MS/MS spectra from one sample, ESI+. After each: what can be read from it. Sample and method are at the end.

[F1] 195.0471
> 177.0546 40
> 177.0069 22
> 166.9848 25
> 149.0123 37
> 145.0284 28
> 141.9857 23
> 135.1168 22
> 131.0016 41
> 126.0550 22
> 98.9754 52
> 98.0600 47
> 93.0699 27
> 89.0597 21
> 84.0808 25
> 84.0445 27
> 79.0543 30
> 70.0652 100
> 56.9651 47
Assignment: Small ions: 93.0699 C7H9+, 79.0543 C6H7+. No formula scored well. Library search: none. tR 1.8 min.

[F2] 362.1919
> 243.1341 15 [C11H19N2O4+]
> 231.0975 100 [C9H15N2O5+]
> 203.1027 79 [C8H15N2O4+]
> 185.0921 18 [C8H13N2O3+]
> 168.0655 14 [C8H10NO3+]
> 140.0706 64 [C7H10NO2+]
> 132.1020 44 [C6H14NO2+]
> 112.0757 15 [C6H10NO+]
> 110.0713 14 [C5H8N3+]
> 102.0550 38 [C4H8NO2+]
> 101.0709 19 [C4H9N2O+]
> 86.0964 87 [C5H12N+]
> 84.0807 20 [C5H10N+]
> 84.0444 63 [C4H6NO+]
> 74.0601 77 [C3H8NO+]
> 72.0808 16 [C4H10N+]
> 70.0652 28 [C4H8N+]
> 56.0498 26 [C3H6N+]
Assignment: [M+H]+ of C15H27N3O7; a weak lead is Thr-Glu-Ile, CCC(C)C(NC(=O)C(CCC(=O)O)NC(=O)C(N)C(C)O)C(=O)O or something close to it. (p = 0.52). tR 1.9 min.
Structure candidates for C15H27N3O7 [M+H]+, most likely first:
  Thr-Glu-Leu, CC(C)CC(NC(=O)C(CCC(=O)O)NC(=O)C(N)C(C)O)C(=O)O 25%
  Thr-Glu-Ile, CCC(C)C(NC(=O)C(CCC(=O)O)NC(=O)C(N)C(C)O)C(=O)O 9%
  not listed 66%

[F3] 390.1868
> 259.0921 12 [C10H15N2O6+]
> 243.1338 10 [C11H19N2O4+]
> 241.0816 22 [C10H13N2O5+]
> 231.0975 11 [C9H15N2O5+]
> 213.0870 11 [C9H13N2O4+]
> 197.1284 8 [C10H17N2O2+]
> 195.0766 10 [C9H11N2O3+]
> 168.0655 5 [C8H10NO3+]
> 167.0814 11 [C8H11N2O2+]
> 132.1019 66 [C6H14NO2+]
> 129.0659 9 [C5H9N2O2+]
> 102.0550 39 [C4H8NO2+]
> 86.0964 71 [C5H12N+]
> 84.0444 100 [C4H6NO+]
> 72.0808 9 [C4H10N+]
> 56.0498 7 [C3H6N+]
Assignment: [M+H]+ of C16H27N3O8; a weak lead is Glu-Glu-Leu, CC(C)CC(NC(=O)C(CCC(=O)O)NC(=O)C(N)CCC(=O)O)C(=O)O or something close to it. (p = 0.52). tR 1.9 min.
Structure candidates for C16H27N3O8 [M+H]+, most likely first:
  Glu-Glu-Leu, CC(C)CC(NC(=O)C(CCC(=O)O)NC(=O)C(N)CCC(=O)O)C(=O)O 30%
  Glu-Glu-Ile, CCC(C)C(NC(=O)C(CCC(=O)O)NC(=O)C(N)CCC(=O)O)C(=O)O 5%
  not listed 65%

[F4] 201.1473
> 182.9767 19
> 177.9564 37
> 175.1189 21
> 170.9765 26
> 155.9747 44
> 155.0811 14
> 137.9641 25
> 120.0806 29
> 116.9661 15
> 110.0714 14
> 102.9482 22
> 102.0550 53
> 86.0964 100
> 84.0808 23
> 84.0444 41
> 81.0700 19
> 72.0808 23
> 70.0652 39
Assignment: Small ions: 110.0714 C5H8N3+, 81.0700 C6H9+. No formula scored well. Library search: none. tR 1.9 min.

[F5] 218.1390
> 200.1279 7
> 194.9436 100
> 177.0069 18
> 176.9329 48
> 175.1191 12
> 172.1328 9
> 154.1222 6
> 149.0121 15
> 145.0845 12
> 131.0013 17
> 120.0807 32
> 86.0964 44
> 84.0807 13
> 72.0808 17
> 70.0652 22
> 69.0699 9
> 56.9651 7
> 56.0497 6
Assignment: Ion formula probably C10H20NO4+. This spectrum alone may not be enough to confirm it. Some main peaks are unassigned, so the spectrum may be mixed. tR 1.9 min.

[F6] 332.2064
> 314.0845 31
> 243.1338 12
> 215.1026 4
> 213.1598 14
> 203.1389 9
> 201.0870 32
> 187.1077 10
> 185.1648 19
> 173.0920 30
> 155.0814 10
> 132.1019 13 [C6H14NO2+]
> 102.0550 35 [C4H8NO2+]
> 86.0964 100 [C5H12N+]
> 84.0808 6 [C5H10N+]
> 84.0444 27 [C4H6NO+]
> 72.0808 35 [C4H10N+]
> 70.0652 9 [C4H8N+]
Assignment: Ion formula probably C16H30NO6+. A better scan would help confirm this. (p = 0.69). tR 1.9 min.

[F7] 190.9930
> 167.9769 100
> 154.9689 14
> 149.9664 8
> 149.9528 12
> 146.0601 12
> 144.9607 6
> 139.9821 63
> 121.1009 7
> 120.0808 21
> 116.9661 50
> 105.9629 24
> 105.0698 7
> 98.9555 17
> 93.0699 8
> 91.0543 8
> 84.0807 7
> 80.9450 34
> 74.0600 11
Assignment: Reads as inorganic or metal-containing ion. (p = 0.80). tR 1.9 min.

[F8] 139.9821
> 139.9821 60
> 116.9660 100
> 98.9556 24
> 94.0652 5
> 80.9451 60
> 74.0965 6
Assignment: Reads as inorganic or metal-containing ion. (p = 0.80). tR 1.9 min.

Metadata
Instrument: Q Exactive
Study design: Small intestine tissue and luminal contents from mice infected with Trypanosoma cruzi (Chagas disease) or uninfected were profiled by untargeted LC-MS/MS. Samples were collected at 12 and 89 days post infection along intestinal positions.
Run type: pooled QC
Method: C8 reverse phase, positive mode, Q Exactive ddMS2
Project: Mice GIMap Small-Intestine Positive
